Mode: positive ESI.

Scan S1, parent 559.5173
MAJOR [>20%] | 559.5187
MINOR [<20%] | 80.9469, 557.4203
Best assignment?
The ion is C34H68N2NaO2+. This ion alone may not settle the call. RT = 11.5 min

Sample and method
Source: Acinonyx jubatus
Mass spectrometer: maXis
Treatment: beef-only diet
Material: feces
Extract: 50% methanol
Method: C18 UHPLC, maXis Q-TOF, positive mode
Project: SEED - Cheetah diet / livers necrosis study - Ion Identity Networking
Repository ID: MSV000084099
